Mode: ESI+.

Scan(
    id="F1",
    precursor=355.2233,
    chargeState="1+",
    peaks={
    355.224: (187, "precursor"),
    323.197: (671, "C17H27N2O4+ (CH4O lost)"),
    320.158: 39,
    305.138: 49,
    295.201: (123, "C16H27N2O3+ (C2H4O2 lost)"),
    277.144: (51, "C16H21O4+ (C2H10N2O lost)"),
    277.107: 47,
    259.133: (57, "C16H19O3+ (C2H12N2O2 lost)"),
    245.118: (58, "C15H17O3+ (C3H14N2O2 lost)"),
    231.138: (49, "C15H19O2+ (C3H12N2O3 lost)"),
    231.102: 62,
    217.123: 56,
    217.087: 49,
    213.160: (205, "C11H21N2O2+ (C7H10O3 lost)"),
    203.106: 44,
    199.112: 46,
    196.133: (999, "C11H18NO2+ (C7H13NO3 lost)"),
    189.091: (58, "C12H13O2+ (C6H18N2O3 lost)"),
    175.075: (45, "C11H11O2+ (C7H20N2O3 lost)"),
    173.096: (40, "C12H13O+ (C6H18N2O4 lost)"),
    161.096: (45, "C11H13O+ (C7H18N2O4 lost)"),
    126.055: (76, "C6H8NO2+"),
    114.055: (615, "C5H8NO2+"),
    111.044: (78, "C6H7O2+"),
    109.065: (41, "C7H9O+"),
    98.060: (55, "C5H8NO+"),
    86.060: (84, "C4H8NO+"),
    83.086: (50, "C6H11+")
}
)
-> Ion formula probably C18H31N2O5+. This spectrum alone may not be enough to confirm it. It comes off at 386 s.

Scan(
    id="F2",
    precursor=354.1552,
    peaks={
    337.165: 951,
    337.128: (939, "C17H21O7+ (NH3 lost)"),
    336.145: (232, "C17H22NO6+ (H2O lost)"),
    323.113: (539, "C16H19O7+ (CH5N lost)"),
    322.166: 214,
    322.129: (341, "C16H20NO6+ (CH4O lost)"),
    319.154: 999,
    309.134: (464, "C16H21O6+ (CH3NO lost)"),
    305.138: 284,
    301.143: 405,
    291.159: 517,
    291.122: (228, "C16H19O5+ (CH5NO2 lost)"),
    277.143: (264, "C16H21O4+ (CH3NO3 lost)"),
    277.107: (986, "C15H17O5+ (C2H7NO2 lost)"),
    273.149: 506,
    262.108: (279, "C14H16NO4+ (C3H8O3 lost)"),
    259.133: (361, "C16H19O3+ (CH5NO4 lost)"),
    259.099: 214,
    245.154: (217, "C16H21O2+ (CH3NO5 lost)"),
    233.118: (213, "C14H17O3+ (C3H7NO4 lost)"),
    231.138: (232, "C15H19O2+ (C2H5NO5 lost)"),
    231.102: (286, "C14H15O3+ (C3H9NO4 lost)"),
    217.122: (209, "C14H17O2+ (C3H7NO5 lost)"),
    213.092: (236, "C14H13O2+ (C3H11NO5 lost)"),
    203.107: (282, "C13H15O2+ (C4H9NO5 lost)"),
    175.112: (324, "C12H15O+ (C5H9NO6 lost)"),
    173.096: (218, "C12H13O+ (C5H11NO6 lost)"),
    159.117: (232, "C12H15+ (C5H9NO7 lost)")
}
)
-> Composition C17H24NO7+; not identified further. It comes off at 399 s.

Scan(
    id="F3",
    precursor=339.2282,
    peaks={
    339.230: (202, "precursor"),
    321.170: 110,
    321.133: 238,
    307.201: (481, "C17H27N2O3+ (CH4O lost)"),
    293.138: 95,
    275.128: 111,
    261.112: 176,
    243.101: 113,
    233.117: 136,
    229.087: 100,
    219.101: 120,
    215.107: 166,
    201.127: 97,
    201.091: 131,
    197.165: (154, "C11H21N2O+ (C7H10O3 lost)"),
    191.107: (106, "C12H15O2+ (C6H16N2O2 lost)"),
    187.112: 105,
    180.138: (999, "C11H18NO+ (C7H13NO3 lost)"),
    173.096: (163, "C12H13O+ (C6H18N2O3 lost)"),
    159.117: (94, "C12H15+ (C6H16N2O4 lost)"),
    159.081: (111, "C11H11O+ (C7H20N2O3 lost)"),
    145.101: (110, "C11H13+ (C7H18N2O4 lost)"),
    128.071: (237, "C6H10NO2+"),
    111.044: (167, "C6H7O2+"),
    110.060: (750, "C6H8NO+"),
    107.086: (95, "C8H11+"),
    100.076: (176, "C5H10NO+"),
    82.065: (118, "C5H8N+")
}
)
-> Likely formula C18H30N2O4 ([M+H]+, ion C18H31N2O4+). It comes off at 380 s.

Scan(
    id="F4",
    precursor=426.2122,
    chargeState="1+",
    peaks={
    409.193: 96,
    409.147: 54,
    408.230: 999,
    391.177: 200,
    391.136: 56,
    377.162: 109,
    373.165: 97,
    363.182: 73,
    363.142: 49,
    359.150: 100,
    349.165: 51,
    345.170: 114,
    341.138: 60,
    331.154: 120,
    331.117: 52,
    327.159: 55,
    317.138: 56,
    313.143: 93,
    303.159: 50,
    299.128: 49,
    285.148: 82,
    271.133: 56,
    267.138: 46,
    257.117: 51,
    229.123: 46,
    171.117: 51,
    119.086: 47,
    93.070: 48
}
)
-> Likely formula C21H28O8 ([M+NH4]+, ion C21H32NO8+). Some main peaks are unassigned, so the spectrum may be mixed. It comes off at 402 s.

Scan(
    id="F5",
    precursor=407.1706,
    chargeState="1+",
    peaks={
    407.169: (999, "precursor"),
    389.203: 307,
    389.155: 301,
    361.165: (222, "C20H25O6+ (CH2O2 lost)"),
    357.137: 233,
    347.150: (270, "C19H23O6+ (C2H4O2 lost)"),
    343.155: (294, "C20H23O5+ (CH2O2 + H2O lost)"),
    329.138: (399, "C19H21O5+ (C2H6O3 lost)"),
    315.127: 231,
    311.128: (365, "C19H19O4+ (C2H8O4 lost)"),
    301.143: (271, "C18H21O4+ (C3H6O4 lost)"),
    297.149: (252, "C19H21O3+ (C2H6O5 lost)"),
    297.113: (225, "C18H17O4+ (C3H10O4 lost)"),
    283.133: (341, "C18H19O3+ (C3H8O5 lost)"),
    269.120: 310,
    255.137: (244, "C17H19O2+ (C4H8O6 lost)"),
    241.122: (332, "C16H17O2+ (C5H10O6 lost)"),
    237.128: (241, "C17H17O+ (C4H10O7 lost)"),
    223.114: 237,
    213.127: (232, "C15H17O+ (C6H10O7 lost)"),
    185.096: (254, "C13H13O+"),
    173.096: (278, "C12H13O+"),
    161.096: (229, "C11H13O+"),
    157.102: (258, "C12H13+"),
    145.101: (219, "C11H13+"),
    143.086: (226, "C11H11+"),
    135.081: (227, "C9H11O+"),
    119.086: (226, "C9H11+")
}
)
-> Likely formula C21H26O8 ([M+H]+, ion C21H27O8+). It comes off at 386 s.

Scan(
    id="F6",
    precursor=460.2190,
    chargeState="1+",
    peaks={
    425.186: 862,
    411.168: 601,
    407.171: (770, "C21H27O8+ (2 H2O + NH3 lost)"),
    393.156: (999, "C20H25O8+ (CH9NO2 lost)"),
    379.180: 563,
    379.131: 495,
    375.144: (611, "C20H23O7+ (CH11NO3 lost)"),
    365.162: 745,
    361.128: (458, "C19H21O7+ (C2H13NO3 lost)"),
    351.142: 465,
    347.150: (970, "C19H23O6+ (C2H11NO4 lost)"),
    333.134: (801, "C18H21O6+ (C3H13NO4 lost)"),
    329.138: (576, "C19H21O5+ (C2H13NO5 lost)"),
    319.118: 439,
    315.122: (764, "C18H19O5+ (C3H15NO5 lost)"),
    305.138: 452,
    301.144: (489, "C18H21O4+ (C3H13NO6 lost)"),
    301.106: 504,
    287.128: 820,
    273.112: 600,
    269.118: 494,
    259.132: 509,
    255.103: 477,
    245.117: (477, "C15H17O3+"),
    217.086: (501, "C13H13O3+"),
    167.071: (761, "C9H11O3+"),
    155.071: (432, "C8H11O3+"),
    109.065: (543, "C7H9O+")
}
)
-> Likely formula C21H30O10 ([M+NH4]+, ion C21H34NO10+). It comes off at 383 s.

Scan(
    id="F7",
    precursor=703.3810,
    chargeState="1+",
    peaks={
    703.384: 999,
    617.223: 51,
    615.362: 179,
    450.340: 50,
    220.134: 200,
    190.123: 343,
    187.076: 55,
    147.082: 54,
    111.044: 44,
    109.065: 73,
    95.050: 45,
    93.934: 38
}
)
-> Low-mass fragments fit 109.065 C7H9O+, 95.050 C6H7O+. No confident formula. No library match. It comes off at 395 s.

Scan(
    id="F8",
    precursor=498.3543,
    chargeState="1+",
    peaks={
    463.195: 152,
    449.184: 96,
    445.179: 105,
    417.194: 81,
    413.155: 74,
    403.176: 96,
    385.168: 95,
    369.239: (647, "C19H33N2O5+ (C7H15NO lost)"),
    357.169: 65,
    337.212: (348, "C18H29N2O4+ (C8H19NO2 lost)"),
    325.144: 63,
    259.200: 70,
    242.175: (211, "C13H24NO3+"),
    240.160: (73, "C13H22NO3+"),
    228.160: (166, "C12H22NO3+"),
    227.176: (93, "C12H23N2O2+"),
    210.149: (999, "C12H20NO2+"),
    208.133: (66, "C12H18NO2+"),
    182.154: (211, "C11H20NO+"),
    135.080: (70, "C9H11O+"),
    128.071: (125, "C6H10NO2+"),
    111.044: (125, "C6H7O2+"),
    109.065: (62, "C7H9O+"),
    107.085: (67, "C8H11+"),
    100.112: (138, "C6H14N+"),
    98.096: (399, "C6H12N+"),
    93.070: (66, "C7H9+"),
    81.070: (79, "C6H9+")
}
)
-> Likely formula C26H47N3O6 ([M+H]+, ion C26H48N3O6+). It comes off at 403 s.

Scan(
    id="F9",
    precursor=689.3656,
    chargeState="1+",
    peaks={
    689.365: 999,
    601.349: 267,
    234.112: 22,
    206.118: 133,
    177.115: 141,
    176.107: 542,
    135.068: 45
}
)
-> Ranked ion formulas (unconfirmed): C36H53N2O11+ (score 0.09, explains 100%). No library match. It comes off at 383 s.

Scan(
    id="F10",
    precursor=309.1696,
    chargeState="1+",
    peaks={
    309.169: (457, "precursor"),
    300.243: 999,
    291.237: 391,
    291.158: (209, "C17H23O4+ (H2O lost)"),
    277.144: (872, "C16H21O4+ (CH4O lost)"),
    259.133: (296, "C16H19O3+ (CH6O2 lost)"),
    249.148: (772, "C15H21O3+ (C2H4O2 lost)"),
    249.112: (217, "C14H17O4+ (C3H8O lost)"),
    231.138: (288, "C15H19O2+ (C2H6O3 lost)"),
    231.102: (305, "C14H15O3+ (C3H10O2 lost)"),
    221.081: (313, "C12H13O4+ (C5H12O lost)"),
    217.123: (253, "C14H17O2+ (C3H8O3 lost)"),
    217.086: 220,
    203.107: (276, "C13H15O2+ (C4H10O3 lost)"),
    192.175: 206,
    189.091: (300, "C12H13O2+ (C5H12O3 lost)"),
    175.112: (181, "C12H15O+ (C5H10O4 lost)"),
    175.075: (277, "C11H11O2+ (C6H14O3 lost)"),
    171.117: (213, "C13H15+ (C4H10O5 lost)"),
    161.096: (196, "C11H13O+ (C6H12O4 lost)"),
    159.117: (181, "C12H15+ (C5H10O5 lost)"),
    157.101: (186, "C12H13+ (C5H12O5 lost)"),
    145.101: (205, "C11H13+ (C6H12O5 lost)"),
    143.086: (176, "C11H11+ (C6H14O5 lost)"),
    140.107: 238,
    133.101: (181, "C10H13+ (C7H12O5 lost)"),
    119.086: (219, "C9H11+ (C8H14O5 lost)"),
    105.070: (186, "C8H9+")
}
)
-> Composition C17H25O5+; not identified further. It comes off at 399 s.

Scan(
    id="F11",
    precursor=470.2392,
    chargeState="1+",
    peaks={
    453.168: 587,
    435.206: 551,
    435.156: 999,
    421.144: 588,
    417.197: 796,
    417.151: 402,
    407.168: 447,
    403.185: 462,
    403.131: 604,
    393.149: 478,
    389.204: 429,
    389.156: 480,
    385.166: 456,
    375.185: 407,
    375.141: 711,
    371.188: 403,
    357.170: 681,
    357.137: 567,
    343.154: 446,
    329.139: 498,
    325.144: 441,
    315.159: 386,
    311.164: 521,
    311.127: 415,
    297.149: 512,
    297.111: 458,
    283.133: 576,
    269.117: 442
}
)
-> Composition C23H36NO9+; not identified further. It comes off at 396 s.

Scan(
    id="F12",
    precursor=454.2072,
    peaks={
    437.176: 589,
    419.211: 487,
    419.164: 999,
    405.151: 410,
    401.205: (639, "C19H31NO8+•"),
    401.151: 652,
    391.176: (484, "C21H27O7+ (CH5NO2 lost)"),
    387.189: (366, "C18H29NO8+•"),
    387.141: 608,
    377.158: 354,
    373.202: 412,
    373.163: (683, "C21H25O6+ (CH7NO3 lost)"),
    359.150: (513, "C20H23O6+ (C2H9NO3 lost)"),
    355.154: (324, "C21H23O5+ (CH9NO4 lost)"),
    341.139: (544, "C20H21O5+ (C2H11NO4 lost)"),
    327.156: 336,
    327.127: 353,
    313.144: (533, "C19H21O4+ (C3H11NO5 lost)"),
    299.128: 442,
    295.133: (359, "C19H19O3+ (C3H13NO6 lost)"),
    285.149: (358, "C18H21O3+ (C4H11NO6 lost)"),
    281.151: 312,
    271.133: (340, "C17H19O3+ (C5H13NO6 lost)"),
    211.113: 305,
    189.091: (327, "C12H13O2+"),
    157.101: (350, "C12H13+"),
    145.101: (308, "C11H13+"),
    109.065: (326, "C7H9O+")
}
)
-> Composition C22H32NO9+; not identified further. It comes off at 402 s.

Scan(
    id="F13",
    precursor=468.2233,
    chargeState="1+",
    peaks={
    451.206: 440,
    433.190: 999,
    419.179: 293,
    415.173: 537,
    405.197: 327,
    401.161: (269, "C22H25O7+ (CH9NO2 lost)"),
    397.164: (249, "C23H25O6+ (H9NO3 lost)"),
    387.182: (580, "C22H27O6+ (CH7NO3 lost)"),
    373.168: 470,
    373.124: 296,
    369.170: (335, "C22H25O5+ (CH9NO4 lost)"),
    359.149: (309, "C20H23O6+ (C3H11NO3 lost)"),
    355.154: (496, "C21H23O5+ (C2H11NO4 lost)"),
    341.139: (321, "C20H21O5+ (C3H13NO4 lost)"),
    337.145: (350, "C21H21O4+ (C2H13NO5 lost)"),
    327.159: (392, "C20H23O4+ (C3H11NO5 lost)"),
    327.122: 273,
    313.143: 423,
    295.133: 300,
    285.148: (272, "C18H21O3+ (C5H13NO6 lost)"),
    285.113: 249,
    267.138: 266,
    229.121: 293,
    226.145: 604,
    198.149: (616, "C11H20NO2+"),
    126.091: 529,
    116.071: 346,
    95.086: (616, "C7H11+")
}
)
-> Composition C23H34NO9+; not identified further. It comes off at 384 s.

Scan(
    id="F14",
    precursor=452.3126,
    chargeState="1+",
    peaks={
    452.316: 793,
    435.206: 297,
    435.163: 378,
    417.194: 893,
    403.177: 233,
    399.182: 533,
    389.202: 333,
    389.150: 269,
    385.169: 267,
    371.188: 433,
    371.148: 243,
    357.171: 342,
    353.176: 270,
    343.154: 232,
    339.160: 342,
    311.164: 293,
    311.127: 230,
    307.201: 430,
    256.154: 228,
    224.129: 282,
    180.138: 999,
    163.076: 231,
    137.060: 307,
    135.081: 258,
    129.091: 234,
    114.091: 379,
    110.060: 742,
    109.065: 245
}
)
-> Low-mass fragments fit 135.081 C9H11O+, 129.091 C7H13O2+, 114.091 C6H12NO+, 110.060 C6H8NO+, 109.065 C7H9O+. No confident formula. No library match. It comes off at 398 s.

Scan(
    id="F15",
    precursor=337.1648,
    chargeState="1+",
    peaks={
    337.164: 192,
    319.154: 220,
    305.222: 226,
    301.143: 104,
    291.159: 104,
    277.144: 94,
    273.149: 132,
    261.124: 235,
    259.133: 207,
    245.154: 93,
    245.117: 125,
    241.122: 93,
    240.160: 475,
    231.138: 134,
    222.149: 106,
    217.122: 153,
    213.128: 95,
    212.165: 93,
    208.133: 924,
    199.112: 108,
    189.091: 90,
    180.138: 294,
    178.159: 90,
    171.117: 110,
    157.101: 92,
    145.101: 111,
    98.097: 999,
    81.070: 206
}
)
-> Likely formula C18H24O6 ([M+H]+, ion C18H25O6+). Some main peaks are unassigned, so the spectrum may be mixed. It comes off at 403 s.

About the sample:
Source given for the study: environmental samples
MS platform: Q Exactive
Material: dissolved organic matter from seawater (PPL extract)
Extract: solid phase extraction (PPL), methanol
Method: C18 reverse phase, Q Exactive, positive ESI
Project: Lab ETNP 2017 and 2018
